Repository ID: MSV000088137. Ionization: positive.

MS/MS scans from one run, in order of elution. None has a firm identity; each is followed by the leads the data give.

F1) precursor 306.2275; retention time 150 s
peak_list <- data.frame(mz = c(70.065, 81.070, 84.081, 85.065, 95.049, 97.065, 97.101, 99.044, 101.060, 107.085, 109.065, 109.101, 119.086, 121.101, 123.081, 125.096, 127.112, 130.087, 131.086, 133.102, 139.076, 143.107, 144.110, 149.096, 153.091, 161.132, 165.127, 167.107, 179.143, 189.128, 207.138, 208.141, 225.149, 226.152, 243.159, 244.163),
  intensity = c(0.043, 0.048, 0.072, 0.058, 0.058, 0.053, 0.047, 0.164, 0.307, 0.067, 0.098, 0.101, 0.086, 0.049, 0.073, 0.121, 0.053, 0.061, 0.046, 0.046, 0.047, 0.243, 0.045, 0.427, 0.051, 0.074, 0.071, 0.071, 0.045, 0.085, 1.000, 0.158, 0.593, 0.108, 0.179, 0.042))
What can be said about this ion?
Likely formula C15H28O5 ([M+NH4]+, ion C15H32NO5+). Estimated probability 0.87.
Fragment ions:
  81.070 C6H9+
  85.065 C5H9O+
  95.049 C6H7O+
  97.065 C6H9O+
  97.101 C7H13+
  99.044 C5H7O2+
  101.060 C5H9O2+
  107.085 C8H11+
  109.065 C7H9O+
  109.101 C8H13+
  119.086 C9H11+
  121.101 C9H13+
  123.081 C8H11O+
  125.096 C8H13O+
  127.112 C8H15O+
  131.086 C10H11+
  133.102 C10H13+
  139.076 C8H11O2+
  143.107 C8H15O2+
  149.096 C10H13O+
  153.091 C9H13O2+
  161.132 C12H17+
  165.127 C11H17O+
  167.107 C10H15O2+
  179.143 C12H19O+
  189.128 C13H17O+
  207.138 C13H19O2+
  225.149 C13H21O3+
  243.159 C13H23O4+

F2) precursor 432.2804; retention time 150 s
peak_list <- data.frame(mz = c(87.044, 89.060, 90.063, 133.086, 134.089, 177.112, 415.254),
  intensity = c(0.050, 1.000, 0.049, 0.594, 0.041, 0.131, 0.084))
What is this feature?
[M+NH4]+ of C18H38O10, probably Nonaethylene glycol, OCCOCCOCCOCCOCCOCCOCCOCCOCCO. Class: Organooxygen compounds. Estimated probability 0.88.
Fragment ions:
  87.044 C4H7O2+
  89.060 C4H9O2+
  133.086 C6H13O3+
  177.112 C8H17O4+
  415.254 C18H39O10+
Ranked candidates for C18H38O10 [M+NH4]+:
  Nonaethylene glycol, OCCOCCOCCOCCOCCOCCOCCOCCOCCO 0.88
  not listed 0.12

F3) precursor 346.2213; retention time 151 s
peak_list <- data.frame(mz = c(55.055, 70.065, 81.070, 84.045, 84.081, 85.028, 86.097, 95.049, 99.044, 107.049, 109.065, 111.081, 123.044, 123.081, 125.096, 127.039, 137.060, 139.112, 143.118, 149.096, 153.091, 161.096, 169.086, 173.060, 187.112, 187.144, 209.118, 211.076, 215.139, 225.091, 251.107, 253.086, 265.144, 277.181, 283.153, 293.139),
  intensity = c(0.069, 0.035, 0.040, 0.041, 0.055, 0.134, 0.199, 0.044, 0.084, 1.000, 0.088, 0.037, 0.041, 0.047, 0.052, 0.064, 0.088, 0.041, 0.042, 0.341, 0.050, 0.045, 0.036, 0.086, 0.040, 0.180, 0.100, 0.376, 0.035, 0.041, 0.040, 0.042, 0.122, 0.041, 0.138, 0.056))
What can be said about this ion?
Tentative composition C17H32NO6+. This scan alone may not settle the call. Estimated probability 0.72.
Fragment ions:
  55.055 C4H7+
  84.045 C4H6NO+
  84.081 C5H10N+
  85.028 C4H5O2+
  86.097 C5H12N+
  95.049 C6H7O+
  99.044 C5H7O2+
  107.049 C7H7O+
  109.065 C7H9O+
  123.044 C7H7O2+
  123.081 C8H11O+
  125.096 C8H13O+
  127.039 C6H7O3+
  137.060 C8H9O2+
  139.112 C9H15O+
  149.096 C10H13O+
  153.091 C9H13O2+
  161.096 C11H13O+
  173.060 C11H9O2+
  265.144 C15H21O4+
  283.153 C15H23O5+

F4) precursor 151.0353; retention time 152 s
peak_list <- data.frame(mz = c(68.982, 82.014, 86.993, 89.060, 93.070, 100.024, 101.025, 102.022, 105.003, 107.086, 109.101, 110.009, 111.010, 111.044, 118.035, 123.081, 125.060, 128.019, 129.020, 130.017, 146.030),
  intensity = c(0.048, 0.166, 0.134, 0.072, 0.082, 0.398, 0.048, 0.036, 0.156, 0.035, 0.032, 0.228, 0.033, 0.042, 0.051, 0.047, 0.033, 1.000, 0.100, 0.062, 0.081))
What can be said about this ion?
Probably not a sample metabolite as such: magnesium adduct ion, MgC5H7N2O2+. Estimated probability 0.79.

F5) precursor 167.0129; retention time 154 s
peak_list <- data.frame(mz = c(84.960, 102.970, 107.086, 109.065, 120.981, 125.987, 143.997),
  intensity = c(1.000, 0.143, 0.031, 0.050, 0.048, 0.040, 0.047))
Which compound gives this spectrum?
Reads as inorganic or metal-containing ion. Estimated probability 0.80.

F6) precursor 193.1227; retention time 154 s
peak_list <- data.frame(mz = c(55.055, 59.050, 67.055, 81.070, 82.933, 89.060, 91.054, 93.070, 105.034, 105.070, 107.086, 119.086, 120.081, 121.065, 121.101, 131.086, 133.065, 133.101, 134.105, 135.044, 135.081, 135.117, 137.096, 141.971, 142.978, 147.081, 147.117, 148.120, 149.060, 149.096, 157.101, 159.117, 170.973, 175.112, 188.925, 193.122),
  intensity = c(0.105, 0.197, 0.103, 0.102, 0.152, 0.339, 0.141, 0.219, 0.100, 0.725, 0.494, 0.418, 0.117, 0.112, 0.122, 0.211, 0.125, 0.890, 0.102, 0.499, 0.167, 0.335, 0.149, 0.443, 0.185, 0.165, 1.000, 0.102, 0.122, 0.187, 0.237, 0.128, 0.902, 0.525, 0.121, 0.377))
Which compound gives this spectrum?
Neutral losses: H2O to 175.112, 2 H2O to 157.101, CH2O2 to 147.117, C2H4O2 to 133.101. Low-mass fragments fit 159.117 C12H15+, 149.096 C10H13O+, 147.117 C11H15+, 137.096 C9H13O+, 135.117 C10H15+, 135.081 C9H11O+, 133.101 C10H13+, 131.086 C10H11+, 121.101 C9H13+, 121.065 C8H9O+, 120.081 C8H10N+, 119.086 C9H11+, 107.086 C8H11+, 105.070 C8H9+, 93.070 C7H9+, 91.054 C7H7+, 89.060 C4H9O2+, 81.070 C6H9+, 67.055 C5H7+, 59.050 C3H7O+, 55.055 C4H7+.

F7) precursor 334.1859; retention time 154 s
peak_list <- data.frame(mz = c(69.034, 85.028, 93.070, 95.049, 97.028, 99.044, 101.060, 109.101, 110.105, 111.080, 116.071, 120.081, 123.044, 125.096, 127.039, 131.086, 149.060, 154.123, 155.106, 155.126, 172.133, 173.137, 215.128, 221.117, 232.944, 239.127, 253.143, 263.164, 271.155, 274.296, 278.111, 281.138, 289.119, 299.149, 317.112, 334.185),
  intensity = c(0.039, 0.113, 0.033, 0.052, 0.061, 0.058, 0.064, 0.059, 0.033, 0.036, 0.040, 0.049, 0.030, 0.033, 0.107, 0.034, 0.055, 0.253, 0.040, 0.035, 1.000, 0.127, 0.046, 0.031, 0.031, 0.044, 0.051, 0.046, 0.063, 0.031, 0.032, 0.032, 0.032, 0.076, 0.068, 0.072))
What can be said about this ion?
Likely formula C15H27NO7 ([M+H]+, ion C15H28NO7+). Estimated probability 0.76.
Fragment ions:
  85.028 C4H5O2+
  95.049 C6H7O+
  97.028 C5H5O2+
  99.044 C5H7O2+
  101.060 C5H9O2+
  109.101 C8H13+
  116.071 C5H10NO2+
  120.081 C8H10N+
  127.039 C6H7O3+
  149.060 C9H9O2+
  154.123 C9H16NO+
  172.133 C9H18NO2+
  215.128 C11H19O4+
  239.127 C13H19O4+
  253.143 C14H21O4+
  271.155 C14H23O5+
  299.149 C15H23O6+
  334.185 C15H28NO7+ precursor

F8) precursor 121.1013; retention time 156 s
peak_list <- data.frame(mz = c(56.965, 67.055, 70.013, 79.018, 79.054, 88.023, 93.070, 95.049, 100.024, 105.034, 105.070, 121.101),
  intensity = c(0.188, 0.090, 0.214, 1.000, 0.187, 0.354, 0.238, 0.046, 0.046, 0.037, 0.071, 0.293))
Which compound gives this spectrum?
The ion is C9H13+. This scan alone may not settle the call. Some main peaks are unassigned, so the spectrum may be mixed.
